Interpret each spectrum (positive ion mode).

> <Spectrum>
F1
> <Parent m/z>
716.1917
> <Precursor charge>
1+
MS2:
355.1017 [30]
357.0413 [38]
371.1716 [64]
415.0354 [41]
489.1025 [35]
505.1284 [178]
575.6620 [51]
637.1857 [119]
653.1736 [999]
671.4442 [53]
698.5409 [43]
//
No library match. Ranked ion formulas (unconfirmed): C28H40NNaO17P+ (score 0.13, explains 72%). RT 37.1 min.

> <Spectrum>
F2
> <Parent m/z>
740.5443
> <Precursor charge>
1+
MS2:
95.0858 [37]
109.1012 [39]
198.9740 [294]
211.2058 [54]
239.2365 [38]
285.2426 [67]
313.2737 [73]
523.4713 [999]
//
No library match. Ranked ion formulas (unconfirmed): C38H79NO10P+ (score 0.57, explains 84%); C45H74NO7+ (score 0.42, explains 80%). Top candidate: [M+H]+ of C38H78NO10P. Assuming C38H79NO10P+: peaks explained: 523.4713 C33H63O4+, 313.2737 C19H37O3+, 285.2426 C17H33O3+, 211.2058 C14H27O+. RT 39.8 min.

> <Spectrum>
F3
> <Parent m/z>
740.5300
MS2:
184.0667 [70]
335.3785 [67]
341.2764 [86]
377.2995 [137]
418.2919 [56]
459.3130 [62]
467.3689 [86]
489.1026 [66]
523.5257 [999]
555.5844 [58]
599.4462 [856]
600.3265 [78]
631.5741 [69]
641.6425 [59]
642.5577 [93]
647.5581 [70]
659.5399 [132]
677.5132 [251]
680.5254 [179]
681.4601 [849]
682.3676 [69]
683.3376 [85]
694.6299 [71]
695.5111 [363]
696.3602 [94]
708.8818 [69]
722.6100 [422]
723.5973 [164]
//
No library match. No confident formula. Precursor loses CH3NO to 695.5111, C3H9N to 681.4601. RT 41.0 min.

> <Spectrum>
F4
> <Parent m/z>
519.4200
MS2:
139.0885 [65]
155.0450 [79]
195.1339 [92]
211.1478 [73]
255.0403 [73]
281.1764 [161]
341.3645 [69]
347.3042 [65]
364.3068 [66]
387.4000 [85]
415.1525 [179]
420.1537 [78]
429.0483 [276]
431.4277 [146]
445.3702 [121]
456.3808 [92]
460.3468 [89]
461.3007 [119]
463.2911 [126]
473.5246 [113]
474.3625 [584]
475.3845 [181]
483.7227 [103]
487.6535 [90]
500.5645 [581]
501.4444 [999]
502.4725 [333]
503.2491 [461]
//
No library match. No confident formula. Precursor loses C2H7N to 474.3625. Fragments with one fitting formula: 155.0450 C6H7N2O3+. RT 44.2 min.

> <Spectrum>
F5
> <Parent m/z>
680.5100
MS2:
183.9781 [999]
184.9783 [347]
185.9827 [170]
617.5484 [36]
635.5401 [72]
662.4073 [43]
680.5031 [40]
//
Likely inorganic or metal-containing ion. RT 44.3 min.

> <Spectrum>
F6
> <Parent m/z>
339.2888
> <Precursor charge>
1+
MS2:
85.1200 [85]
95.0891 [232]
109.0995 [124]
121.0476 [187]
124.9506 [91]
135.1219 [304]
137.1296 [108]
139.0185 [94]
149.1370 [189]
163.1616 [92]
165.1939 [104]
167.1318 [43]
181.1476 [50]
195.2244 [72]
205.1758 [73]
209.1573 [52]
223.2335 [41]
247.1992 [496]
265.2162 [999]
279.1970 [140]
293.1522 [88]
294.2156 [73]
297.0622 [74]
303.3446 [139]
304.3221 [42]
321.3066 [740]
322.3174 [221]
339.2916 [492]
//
Composition C21H39O3+; not identified further. Some main peaks are unassigned, so the spectrum may be mixed. RT 45.0 min.

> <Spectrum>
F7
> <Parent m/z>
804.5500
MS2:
183.9540 [999] (C4H2NaO5P+•)
184.8243 [43]
280.9785 [57]
355.0803 [30]
361.3146 [45]
371.1255 [47]
429.0941 [46]
444.3246 [106] (C24H47NO4P+)
445.1347 [45]
503.0885 [83]
605.6053 [50]
619.5618 [195] (C38H76NaO4+ loss of C6H4NO4P)
741.2185 [80]
744.3948 [37]
745.4851 [66]
786.6089 [246]
//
Ion formula probably C44H80NNaO8P+. RT 45.8 min.

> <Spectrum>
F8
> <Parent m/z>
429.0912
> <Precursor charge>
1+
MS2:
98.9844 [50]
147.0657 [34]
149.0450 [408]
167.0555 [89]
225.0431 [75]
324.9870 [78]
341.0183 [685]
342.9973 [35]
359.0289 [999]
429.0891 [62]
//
Likely siloxane background ion. RT 47.4 min.

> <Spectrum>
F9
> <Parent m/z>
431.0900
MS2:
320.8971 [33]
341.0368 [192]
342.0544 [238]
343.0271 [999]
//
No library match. Ranked ion formulas (unconfirmed): C20H19N2O7S+ (score 0.33, explains 85%). RT 47.8 min.

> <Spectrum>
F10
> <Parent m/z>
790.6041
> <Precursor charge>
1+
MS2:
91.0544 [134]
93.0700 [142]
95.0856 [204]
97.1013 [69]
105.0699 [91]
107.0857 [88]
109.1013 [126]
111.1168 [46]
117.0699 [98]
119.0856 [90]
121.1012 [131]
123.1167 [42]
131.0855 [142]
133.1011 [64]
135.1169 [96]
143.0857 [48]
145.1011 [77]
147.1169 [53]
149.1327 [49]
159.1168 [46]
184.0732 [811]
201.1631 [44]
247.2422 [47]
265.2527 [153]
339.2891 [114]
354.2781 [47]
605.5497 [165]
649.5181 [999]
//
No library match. No confident formula. Fragments with one fitting formula: 147.1169 C11H15+, 145.1011 C11H13+, 135.1169 C10H15+, 133.1011 C10H13+, 131.0855 C10H11+, 121.1012 C9H13+, 119.0856 C9H11+, 117.0699 C9H9+, 109.1013 C8H13+, 107.0857 C8H11+, 105.0699 C8H9+, 97.1013 C7H13+, 95.0856 C7H11+, 93.0700 C7H9+, 91.0544 C7H7+. RT 51.7 min.

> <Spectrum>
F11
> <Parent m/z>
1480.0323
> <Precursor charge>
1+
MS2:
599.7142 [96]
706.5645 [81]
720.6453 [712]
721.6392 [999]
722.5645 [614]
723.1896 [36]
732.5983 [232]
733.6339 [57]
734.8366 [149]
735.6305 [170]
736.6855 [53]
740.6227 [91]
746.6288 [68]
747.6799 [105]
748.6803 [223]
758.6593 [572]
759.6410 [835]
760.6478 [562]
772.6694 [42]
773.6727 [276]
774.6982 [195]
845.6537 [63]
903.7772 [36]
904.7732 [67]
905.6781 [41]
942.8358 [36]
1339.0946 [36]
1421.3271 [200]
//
Ion formula probably C82H149N2O16P2+. Another ion of the same compound would help confirm this. Some main peaks are unassigned, so the spectrum may be mixed. RT 52.3 min.

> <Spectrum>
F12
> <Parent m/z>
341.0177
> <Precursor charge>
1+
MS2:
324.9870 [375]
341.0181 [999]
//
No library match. Ranked ion formulas (unconfirmed): C14H14ClN2O2S2+ (score 0.36, explains 82%). RT 52.4 min.

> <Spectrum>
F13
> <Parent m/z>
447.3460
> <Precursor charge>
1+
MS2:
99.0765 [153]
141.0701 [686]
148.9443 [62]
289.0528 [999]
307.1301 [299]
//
Ion formula probably C28H47O4+. Some main peaks are unassigned, so the spectrum may be mixed. RT 54.7 min.

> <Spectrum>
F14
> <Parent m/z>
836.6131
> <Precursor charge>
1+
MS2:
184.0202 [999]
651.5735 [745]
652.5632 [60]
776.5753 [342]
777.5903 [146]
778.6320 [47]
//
Composition C46H88NNaO8P+; not identified further. Another ion of the same compound would help confirm this. RT 57.7 min.

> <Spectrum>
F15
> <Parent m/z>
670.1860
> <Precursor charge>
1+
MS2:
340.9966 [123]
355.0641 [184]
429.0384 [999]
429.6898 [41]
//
Likely siloxane background ion. A better scan would help confirm this. RT 58.9 min.

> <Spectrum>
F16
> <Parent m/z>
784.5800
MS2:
146.9819 [999] (C2H5NaO4P+)
184.0733 [738]
309.2790 [72] (C20H37O2+)
441.2377 [47] (C21H39NaO6P+)
579.5343 [483]
601.5163 [862]
725.5067 [516] (C39H75NaO8P+ loss of C3H9N)
784.5823 [305] (C42H84NNaO8P+ (precursor))
//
Ion formula probably C42H84NNaO8P+. RT 59.8 min.

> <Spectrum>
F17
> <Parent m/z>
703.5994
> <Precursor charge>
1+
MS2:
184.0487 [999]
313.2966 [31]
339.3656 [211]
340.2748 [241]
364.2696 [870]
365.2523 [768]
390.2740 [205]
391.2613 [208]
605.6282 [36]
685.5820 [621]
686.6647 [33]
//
Ion formula probably C43H79N2O5+. Another ion of the same compound would help confirm this. RT 60.7 min.

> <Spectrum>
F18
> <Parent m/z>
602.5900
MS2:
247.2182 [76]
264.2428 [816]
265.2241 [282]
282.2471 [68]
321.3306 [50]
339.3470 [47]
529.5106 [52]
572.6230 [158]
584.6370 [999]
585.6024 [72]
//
Composition C40H76NO2+; not identified further. A better scan would help confirm this. Some main peaks are unassigned, so the spectrum may be mixed. RT 60.7 min.

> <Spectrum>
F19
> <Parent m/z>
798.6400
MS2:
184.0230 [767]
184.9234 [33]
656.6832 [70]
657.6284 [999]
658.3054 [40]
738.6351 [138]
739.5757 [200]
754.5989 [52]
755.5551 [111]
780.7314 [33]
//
Ion formula probably C46H89NO7P+. Another ion of the same compound would help confirm this. RT 61.2 min.

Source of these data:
Source: Mus musculus
MS platform: LTQ Orbitrap Velos
Preparation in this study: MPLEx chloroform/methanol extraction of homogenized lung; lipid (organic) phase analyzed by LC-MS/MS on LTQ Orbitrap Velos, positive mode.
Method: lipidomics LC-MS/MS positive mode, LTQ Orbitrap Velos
Material: lung
Time: 7 days
Dataset: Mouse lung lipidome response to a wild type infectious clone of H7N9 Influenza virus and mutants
Keywords: omics, lipidomics, H7N9
